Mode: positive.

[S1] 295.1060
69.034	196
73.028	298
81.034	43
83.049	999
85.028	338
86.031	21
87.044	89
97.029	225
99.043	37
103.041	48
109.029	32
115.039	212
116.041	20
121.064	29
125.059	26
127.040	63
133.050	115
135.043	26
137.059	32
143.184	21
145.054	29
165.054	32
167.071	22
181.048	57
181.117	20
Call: Candidate ion formulas, none certain: C12H15N4O5+, score 0.42. Losses from the precursor: C6H10O5 to 133.050, C6H12O6 to 115.039. Low-mass fragments fit 115.039 C5H7O3+, 87.044 C4H7O2+, 85.028 C4H5O2+, 73.028 C3H5O2+. Retention 7.5 min.

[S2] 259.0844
69.033	537 C4H5O+
69.071	98 C5H9+
81.032	128 C5H5O+
81.070	71 C6H9+
83.015	59
83.050	172 C5H7O+
85.030	102
85.099	42
93.070	83 C7H9+
95.014	135 C5H3O2+
95.085	45 C7H11+
97.028	999 C5H5O2+
107.050	42 C7H7O+
109.030	71 C6H5O2+
111.049	51
115.034	54
116.964	52
119.113	50
121.099	39
127.039	43 C6H7O3+
128.039	44
142.998	53 C5H3O5+
144.952	42
154.952	51
158.966	54
174.971	42
186.968	106
188.965	42
Call: Tentative composition C11H15O7+. Estimated probability 0.53. Retention 7.5 min.

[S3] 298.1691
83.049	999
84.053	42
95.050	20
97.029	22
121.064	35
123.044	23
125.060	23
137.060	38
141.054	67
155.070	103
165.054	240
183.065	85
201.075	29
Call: Candidate ion formulas, none certain: C15H24NO5+, score 0.27. Retention 7.4 min.

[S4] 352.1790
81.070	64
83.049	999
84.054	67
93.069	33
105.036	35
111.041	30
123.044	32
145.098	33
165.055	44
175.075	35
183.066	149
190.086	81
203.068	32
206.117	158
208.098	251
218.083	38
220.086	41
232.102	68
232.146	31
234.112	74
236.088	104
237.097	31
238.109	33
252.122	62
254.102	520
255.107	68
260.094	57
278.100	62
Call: Losses from the precursor: C6H10O4 to 206.117. Low-mass fragments fit 81.070 C6H9+. Retention 7.1 min.

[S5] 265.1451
79.055	23
83.049	999 C5H7O+
84.052	77
95.012	412 C5H3O2+
117.070	24
119.088	35
145.065	117 C10H9O+
147.079	57 C10H11O+
165.089	82 C10H13O2+
166.086	36
173.060	130
Call: Ion C15H21O4+, likely [M+H]+ of C15H20O4; structure open. Estimated probability 0.84. Retention 7.1 min.

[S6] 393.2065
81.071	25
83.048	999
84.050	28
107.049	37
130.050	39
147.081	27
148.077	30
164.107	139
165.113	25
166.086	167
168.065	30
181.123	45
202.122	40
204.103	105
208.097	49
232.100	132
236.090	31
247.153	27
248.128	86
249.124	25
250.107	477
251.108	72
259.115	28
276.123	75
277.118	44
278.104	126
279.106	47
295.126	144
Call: Unassigned. Retention 7.2 min.

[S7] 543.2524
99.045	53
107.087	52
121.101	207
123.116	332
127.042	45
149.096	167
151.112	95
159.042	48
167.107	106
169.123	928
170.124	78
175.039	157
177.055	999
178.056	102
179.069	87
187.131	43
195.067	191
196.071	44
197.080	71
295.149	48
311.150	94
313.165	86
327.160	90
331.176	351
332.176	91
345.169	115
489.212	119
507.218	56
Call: Low-mass fragments fit 151.112 C10H15O+, 121.101 C9H13+. Retention 7.3 min.

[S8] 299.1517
81.069	41 C6H9+
83.049	999 C5H7O+
84.052	63
85.065	74 C5H9O+
95.050	46 C6H7O+
97.065	92 C6H9O+
109.064	38
113.025	25
113.060	61 C6H9O2+
121.064	44 C8H9O+
123.044	125 C7H7O2+
125.060	80 C7H9O2+
127.039	23
137.060	57 C8H9O2+
141.054	189 C7H9O3+
142.059	23
155.072	45
165.055	260 C9H9O3+
166.058	30
183.065	186 C9H11O4+
201.077	171 C9H13O5+
Call: Tentative composition C15H23O6+. Estimated probability 0.53. Retention 7.6 min.

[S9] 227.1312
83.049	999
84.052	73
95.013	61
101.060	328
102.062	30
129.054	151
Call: Candidate ion formulas, none certain: C12H19O4+, score 0.25. Retention 7.6 min.

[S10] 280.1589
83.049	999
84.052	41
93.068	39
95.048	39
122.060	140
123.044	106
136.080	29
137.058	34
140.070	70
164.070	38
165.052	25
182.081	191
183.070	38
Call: Candidate ion formulas, none certain: C12H26NO4S+, score 0.36. Retention 7.1 min.

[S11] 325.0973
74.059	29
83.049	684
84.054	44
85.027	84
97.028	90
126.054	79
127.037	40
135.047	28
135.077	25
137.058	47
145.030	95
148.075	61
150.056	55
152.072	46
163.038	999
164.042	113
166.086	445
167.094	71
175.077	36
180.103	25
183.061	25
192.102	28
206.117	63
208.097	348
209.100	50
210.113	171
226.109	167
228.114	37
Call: Candidate ion formulas, none certain: C13H17N4O4S+, score 0.26. Retention 7.1 min.

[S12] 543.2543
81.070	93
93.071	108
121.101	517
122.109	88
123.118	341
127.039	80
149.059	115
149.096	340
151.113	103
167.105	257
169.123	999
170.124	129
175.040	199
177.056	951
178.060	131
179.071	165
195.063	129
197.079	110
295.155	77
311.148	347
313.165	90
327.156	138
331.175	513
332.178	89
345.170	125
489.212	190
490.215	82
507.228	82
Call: Low-mass fragments fit 151.113 C10H15O+, 123.118 C9H15+, 121.101 C9H13+, 93.071 C7H9+, 81.070 C6H9+. Retention 7.2 min.

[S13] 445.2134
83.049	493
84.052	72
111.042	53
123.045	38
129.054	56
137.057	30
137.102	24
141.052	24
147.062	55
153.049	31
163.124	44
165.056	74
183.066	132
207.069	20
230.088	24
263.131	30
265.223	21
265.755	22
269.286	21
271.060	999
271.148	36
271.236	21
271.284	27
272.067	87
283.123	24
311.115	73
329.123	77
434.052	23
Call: Unknown. Retention 7.2 min.

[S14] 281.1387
67.053	25
83.049	999 C5H7O+
84.053	56
95.049	108 C6H7O+
105.033	20
105.072	21
122.060	66
123.044	216 C7H7O2+
124.045	29
125.023	22
137.061	25
140.070	42
164.069	30
165.055	60 C9H9O3+
182.082	117
183.065	180 C9H11O4+
184.094	26
Call: Ion C15H21O5+, likely [M+H]+ of C15H20O5; structure open. Estimated probability 0.80. Retention 7.1 min.

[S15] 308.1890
81.069	73 C6H9+
83.049	999 C5H7O+
84.052	79
126.055	94 C6H8NO2+
128.070	23
140.071	38
145.101	28
148.076	22
150.091	20
152.071	92 C8H10NO2+
163.112	46 C11H15O+
168.102	72 C9H14NO2+
174.092	30
190.123	77 C12H16NO+
192.102	155 C11H14NO2+
193.107	21
206.118	113 C12H16NO2+
208.133	208 C12H18NO2+
209.135	47
210.112	528 C11H16NO3+
211.115	68
216.102	54
234.112	60 C13H16NO3+
272.163	22
290.175	25
Call: Tentative composition C17H26NO4+. This ion alone may not settle the call. Estimated probability 0.60. Retention 7.5 min.

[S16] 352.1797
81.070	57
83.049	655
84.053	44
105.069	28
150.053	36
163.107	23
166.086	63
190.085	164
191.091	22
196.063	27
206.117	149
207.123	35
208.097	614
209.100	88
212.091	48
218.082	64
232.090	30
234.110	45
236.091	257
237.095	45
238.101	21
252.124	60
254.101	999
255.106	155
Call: Candidate ion formulas, none certain: C18H26NO6+, score 0.25. Low-mass fragments fit 81.070 C6H9+. Retention 7.5 min.

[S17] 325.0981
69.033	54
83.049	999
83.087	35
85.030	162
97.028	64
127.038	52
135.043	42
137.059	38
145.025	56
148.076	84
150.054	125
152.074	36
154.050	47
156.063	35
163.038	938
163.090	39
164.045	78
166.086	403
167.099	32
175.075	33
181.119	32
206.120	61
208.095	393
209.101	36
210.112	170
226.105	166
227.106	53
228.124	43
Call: Candidate ion formulas, none certain: C13H17N4O4S+, score 0.43. Low-mass fragments fit 85.030 C4H5O2+. Retention 7.1 min.

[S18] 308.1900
81.070	63 C6H9+
83.049	999 C5H7O+
83.084	35
84.053	52
93.069	20
107.086	22
121.098	25
126.054	90 C6H8NO2+
128.070	29
140.069	42 C7H10NO2+
145.063	23
145.103	28
152.070	104 C8H10NO2+
163.111	55 C11H15O+
164.113	20
168.103	65
174.090	30
188.105	34
190.122	86 C12H16NO+
192.102	167 C11H14NO2+
193.107	28
206.117	115 C12H16NO2+
208.134	209 C12H18NO2+
210.113	455 C11H16NO3+
211.118	63
216.100	64
234.110	69 C13H16NO3+
290.175	28
Call: Tentative composition C17H26NO4+. This ion alone may not settle the call. Estimated probability 0.55. Retention 7.5 min.

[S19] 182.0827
67.053	88 C5H7+
70.955	52
71.051	40
72.936	64
77.045	45
79.055	56 C6H7+
81.033	49 C5H5O+
81.068	96 C6H9+
83.048	999 C5H7O+
91.052	69
95.015	162
95.047	149
96.051	43
97.028	87 C5H5O2+
97.063	71 C6H9O+
97.967	130
115.132	66
122.060	86 C7H8NO+
123.044	104 C7H7O2+
124.045	59
125.025	47
138.129	40
160.903	39
Call: Tentative composition C9H12NO3+. Estimated probability 0.88. Retention 7.3 min.

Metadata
Listed for the study as a whole: Myoporeae, Eremophila, Bontia daphnoides, Myoporum
Instrument: micrOTOF-Q II
Preparation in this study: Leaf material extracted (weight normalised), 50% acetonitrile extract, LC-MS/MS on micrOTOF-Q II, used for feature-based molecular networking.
Sample: material: leaf extract
Data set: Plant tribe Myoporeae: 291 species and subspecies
Keywords: Eremophila, Scrophulariaceae, Myoporeae, diterpenoid, serrulatane, viscidane
Repository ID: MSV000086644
